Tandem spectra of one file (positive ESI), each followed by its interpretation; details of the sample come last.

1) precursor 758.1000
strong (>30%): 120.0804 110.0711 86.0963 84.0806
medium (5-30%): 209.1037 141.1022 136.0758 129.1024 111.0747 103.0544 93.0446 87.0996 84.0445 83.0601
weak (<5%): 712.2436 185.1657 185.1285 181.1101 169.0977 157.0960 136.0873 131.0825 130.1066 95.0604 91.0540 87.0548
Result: Low-mass fragments fit 141.1022 C7H13N2O+, 136.0758 C8H10NO+, 129.1024 C6H13N2O+, 120.0804 C8H10N+, 110.0711 C5H8N3+, 103.0544 C8H7+, 93.0446 C5H5N2+, 86.0963 C5H12N+, 84.0806 C5H10N+, 84.0445 C4H6NO+, 83.0601 C4H7N2+. No confident formula. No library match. The spectrum may be mixed. It comes off at 16.4 min. Collision energy 50.

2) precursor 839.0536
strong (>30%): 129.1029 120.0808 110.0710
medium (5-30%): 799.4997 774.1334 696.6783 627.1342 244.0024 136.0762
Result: Low-mass fragments fit 120.0808 C8H10N+, 110.0710 C5H8N3+. No confident formula. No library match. The spectrum may be mixed. It comes off at 16.4 min. Collision energy 50.

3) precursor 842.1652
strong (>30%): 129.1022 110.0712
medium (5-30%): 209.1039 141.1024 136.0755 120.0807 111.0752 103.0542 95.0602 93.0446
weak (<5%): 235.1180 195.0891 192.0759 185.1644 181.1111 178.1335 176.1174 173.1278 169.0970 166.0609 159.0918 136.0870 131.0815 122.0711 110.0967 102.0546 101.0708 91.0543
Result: Low-mass fragments fit 141.1024 C7H13N2O+, 136.0755 C8H10NO+, 129.1022 C6H13N2O+, 120.0807 C8H10N+, 110.0712 C5H8N3+, 103.0542 C8H7+, 95.0602 C5H7N2+, 93.0446 C5H5N2+. No confident formula. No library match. The spectrum may be mixed. It comes off at 16.5 min. Collision energy 50.

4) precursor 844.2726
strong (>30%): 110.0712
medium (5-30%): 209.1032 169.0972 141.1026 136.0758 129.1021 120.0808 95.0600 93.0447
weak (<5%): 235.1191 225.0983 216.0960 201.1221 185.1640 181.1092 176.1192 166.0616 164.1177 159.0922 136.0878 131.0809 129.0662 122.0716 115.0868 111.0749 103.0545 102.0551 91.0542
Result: Low-mass fragments fit 169.0972 C8H13N2O2+, 136.0758 C8H10NO+, 129.1021 C6H13N2O+, 120.0808 C8H10N+, 110.0712 C5H8N3+, 95.0600 C5H7N2+, 93.0447 C5H5N2+. No confident formula. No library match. The spectrum may be mixed. It comes off at 16.5 min. Collision energy 50.

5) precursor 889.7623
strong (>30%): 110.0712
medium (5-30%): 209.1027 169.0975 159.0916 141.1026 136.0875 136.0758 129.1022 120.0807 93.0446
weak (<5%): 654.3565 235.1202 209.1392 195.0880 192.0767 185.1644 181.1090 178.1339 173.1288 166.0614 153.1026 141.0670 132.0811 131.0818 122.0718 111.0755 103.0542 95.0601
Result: Low-mass fragments fit 159.0916 C10H11N2+, 136.0758 C8H10NO+, 129.1022 C6H13N2O+, 120.0807 C8H10N+, 110.0712 C5H8N3+, 93.0446 C5H5N2+. No confident formula. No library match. The spectrum may be mixed. It comes off at 16.5 min. Collision energy 50.

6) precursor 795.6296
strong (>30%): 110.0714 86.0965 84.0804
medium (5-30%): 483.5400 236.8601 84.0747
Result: Low-mass fragments fit 110.0714 C5H8N3+, 86.0965 C5H12N+, 84.0804 C5H10N+. No confident formula. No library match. The spectrum may be mixed. It comes off at 16.4 min. Collision energy 50.

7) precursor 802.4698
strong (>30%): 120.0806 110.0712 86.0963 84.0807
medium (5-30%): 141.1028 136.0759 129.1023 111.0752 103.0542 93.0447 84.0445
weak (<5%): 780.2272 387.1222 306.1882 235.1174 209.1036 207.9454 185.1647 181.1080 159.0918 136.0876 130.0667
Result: Low-mass fragments fit 136.0759 C8H10NO+, 129.1023 C6H13N2O+, 120.0806 C8H10N+, 110.0712 C5H8N3+, 103.0542 C8H7+, 93.0447 C5H5N2+, 86.0963 C5H12N+, 84.0807 C5H10N+, 84.0445 C4H6NO+. No confident formula. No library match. The spectrum may be mixed. It comes off at 16.5 min. Collision energy 50.

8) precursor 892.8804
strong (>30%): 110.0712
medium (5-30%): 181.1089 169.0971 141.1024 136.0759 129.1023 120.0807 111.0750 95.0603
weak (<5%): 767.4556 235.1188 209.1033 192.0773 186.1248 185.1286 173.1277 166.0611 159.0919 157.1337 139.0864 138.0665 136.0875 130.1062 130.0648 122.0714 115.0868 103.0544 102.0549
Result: Low-mass fragments fit 169.0971 C8H13N2O2+, 141.1024 C7H13N2O+, 136.0759 C8H10NO+, 129.1023 C6H13N2O+, 120.0807 C8H10N+, 110.0712 C5H8N3+, 95.0603 C5H7N2+. No confident formula. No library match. It comes off at 16.5 min. Collision energy 50.

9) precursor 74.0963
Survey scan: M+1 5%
strong (>30%): 74.0964 [precursor]
medium (5-30%): 46.0651 [C2H8N+ (C2H4 lost)]
weak (<5%): 56.0494
Result: Ion formula C4H12N+; adduct and structure open. Class: Organonitrogen compounds. It comes off at 16.4 min. Collision energy 50.

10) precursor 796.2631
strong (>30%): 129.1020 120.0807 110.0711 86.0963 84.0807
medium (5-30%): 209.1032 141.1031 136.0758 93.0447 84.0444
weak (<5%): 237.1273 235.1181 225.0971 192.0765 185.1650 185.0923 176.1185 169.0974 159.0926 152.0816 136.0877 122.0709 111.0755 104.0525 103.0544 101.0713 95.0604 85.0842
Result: Low-mass fragments fit 136.0758 C8H10NO+, 129.1020 C6H13N2O+, 120.0807 C8H10N+, 110.0711 C5H8N3+, 93.0447 C5H5N2+, 86.0963 C5H12N+, 84.0807 C5H10N+, 84.0444 C4H6NO+. No confident formula. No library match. The spectrum may be mixed. It comes off at 16.5 min. Collision energy 50.

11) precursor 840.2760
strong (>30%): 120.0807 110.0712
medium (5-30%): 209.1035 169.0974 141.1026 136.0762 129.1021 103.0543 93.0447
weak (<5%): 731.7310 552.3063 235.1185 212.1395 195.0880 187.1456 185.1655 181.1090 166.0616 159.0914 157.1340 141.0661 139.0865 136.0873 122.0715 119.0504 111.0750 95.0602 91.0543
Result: Low-mass fragments fit 169.0974 C8H13N2O2+, 129.1021 C6H13N2O+, 120.0807 C8H10N+, 110.0712 C5H8N3+, 103.0543 C8H7+, 93.0447 C5H5N2+. No confident formula. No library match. The spectrum may be mixed. It comes off at 16.5 min. Collision energy 50.

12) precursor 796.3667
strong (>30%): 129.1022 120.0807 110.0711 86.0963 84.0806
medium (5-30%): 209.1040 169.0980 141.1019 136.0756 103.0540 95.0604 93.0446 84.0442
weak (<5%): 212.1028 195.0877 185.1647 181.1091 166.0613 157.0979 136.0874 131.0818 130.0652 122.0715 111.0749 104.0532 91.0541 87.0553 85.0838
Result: Low-mass fragments fit 141.1019 C7H13N2O+, 136.0756 C8H10NO+, 129.1022 C6H13N2O+, 120.0807 C8H10N+, 110.0711 C5H8N3+, 103.0540 C8H7+, 95.0604 C5H7N2+, 93.0446 C5H5N2+, 86.0963 C5H12N+, 84.0806 C5H10N+, 84.0442 C4H6NO+. No confident formula. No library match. The spectrum may be mixed. It comes off at 16.4 min. Collision energy 50.

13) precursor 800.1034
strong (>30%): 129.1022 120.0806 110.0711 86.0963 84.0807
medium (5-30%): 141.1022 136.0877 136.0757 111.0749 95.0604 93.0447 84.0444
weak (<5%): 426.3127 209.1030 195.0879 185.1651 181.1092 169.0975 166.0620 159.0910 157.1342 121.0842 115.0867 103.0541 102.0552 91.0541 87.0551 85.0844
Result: Low-mass fragments fit 141.1022 C7H13N2O+, 136.0757 C8H10NO+, 129.1022 C6H13N2O+, 120.0806 C8H10N+, 110.0711 C5H8N3+, 95.0604 C5H7N2+, 93.0447 C5H5N2+, 86.0963 C5H12N+, 84.0807 C5H10N+, 84.0444 C4H6NO+. No confident formula. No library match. The spectrum may be mixed. It comes off at 16.4 min. Collision energy 50.

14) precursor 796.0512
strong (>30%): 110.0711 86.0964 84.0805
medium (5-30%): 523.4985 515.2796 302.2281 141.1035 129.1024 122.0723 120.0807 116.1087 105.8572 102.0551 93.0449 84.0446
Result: Low-mass fragments fit 129.1024 C6H13N2O+, 120.0807 C8H10N+, 110.0711 C5H8N3+, 102.0551 C4H8NO2+, 93.0449 C5H5N2+, 86.0964 C5H12N+, 84.0805 C5H10N+, 84.0446 C4H6NO+. No confident formula. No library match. The spectrum may be mixed. It comes off at 16.5 min. Collision energy 50.

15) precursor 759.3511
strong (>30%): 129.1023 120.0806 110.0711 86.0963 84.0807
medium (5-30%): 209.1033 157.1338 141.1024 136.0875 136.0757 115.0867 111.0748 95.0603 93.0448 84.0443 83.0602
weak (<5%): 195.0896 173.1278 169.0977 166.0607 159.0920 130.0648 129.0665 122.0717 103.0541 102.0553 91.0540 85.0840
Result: Low-mass fragments fit 157.1338 C8H17N2O+, 141.1024 C7H13N2O+, 136.0757 C8H10NO+, 129.1023 C6H13N2O+, 120.0806 C8H10N+, 115.0867 C5H11N2O+, 110.0711 C5H8N3+, 95.0603 C5H7N2+, 93.0448 C5H5N2+, 86.0963 C5H12N+, 84.0807 C5H10N+, 84.0443 C4H6NO+, 83.0602 C4H7N2+. No confident formula. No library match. The spectrum may be mixed. It comes off at 16.4 min. Collision energy 50.

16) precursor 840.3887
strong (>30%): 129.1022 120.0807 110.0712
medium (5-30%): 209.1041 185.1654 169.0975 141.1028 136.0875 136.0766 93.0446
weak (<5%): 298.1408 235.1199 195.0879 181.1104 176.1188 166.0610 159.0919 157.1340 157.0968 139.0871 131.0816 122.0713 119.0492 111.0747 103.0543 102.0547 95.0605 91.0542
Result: Low-mass fragments fit 169.0975 C8H13N2O2+, 129.1022 C6H13N2O+, 120.0807 C8H10N+, 110.0712 C5H8N3+, 93.0446 C5H5N2+. No confident formula. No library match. The spectrum may be mixed. It comes off at 16.4 min. Collision energy 50.

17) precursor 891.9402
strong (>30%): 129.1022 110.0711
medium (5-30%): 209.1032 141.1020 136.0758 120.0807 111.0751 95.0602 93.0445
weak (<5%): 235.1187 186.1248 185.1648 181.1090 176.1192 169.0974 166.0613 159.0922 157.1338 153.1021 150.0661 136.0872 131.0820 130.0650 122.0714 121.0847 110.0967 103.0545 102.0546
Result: Low-mass fragments fit 141.1020 C7H13N2O+, 136.0758 C8H10NO+, 129.1022 C6H13N2O+, 120.0807 C8H10N+, 110.0711 C5H8N3+, 95.0602 C5H7N2+, 93.0445 C5H5N2+. No confident formula. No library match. The spectrum may be mixed. It comes off at 16.4 min. Collision energy 50.

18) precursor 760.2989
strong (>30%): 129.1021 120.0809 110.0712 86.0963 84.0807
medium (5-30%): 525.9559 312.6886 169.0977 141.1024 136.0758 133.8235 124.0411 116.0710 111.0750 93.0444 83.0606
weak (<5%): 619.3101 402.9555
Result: Low-mass fragments fit 141.1024 C7H13N2O+, 136.0758 C8H10NO+, 129.1021 C6H13N2O+, 120.0809 C8H10N+, 116.0710 C5H10NO2+, 110.0712 C5H8N3+, 93.0444 C5H5N2+, 86.0963 C5H12N+, 84.0807 C5H10N+, 83.0606 C4H7N2+. No confident formula. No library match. The spectrum may be mixed. It comes off at 16.5 min. Collision energy 50.

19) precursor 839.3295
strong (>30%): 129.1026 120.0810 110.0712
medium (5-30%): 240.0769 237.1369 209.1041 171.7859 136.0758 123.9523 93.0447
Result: Low-mass fragments fit 136.0758 C8H10NO+, 120.0810 C8H10N+, 110.0712 C5H8N3+, 93.0447 C5H5N2+. No confident formula. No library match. The spectrum may be mixed. It comes off at 16.5 min. Collision energy 50.

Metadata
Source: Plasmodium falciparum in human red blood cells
Acquired on: Thermo Orbitrap Exploris 240
Time: 8 h
Health: infected
Material: red blood cells
Treatment: vehicle (DMSO)
Strain: PfD7-GFP
Sample: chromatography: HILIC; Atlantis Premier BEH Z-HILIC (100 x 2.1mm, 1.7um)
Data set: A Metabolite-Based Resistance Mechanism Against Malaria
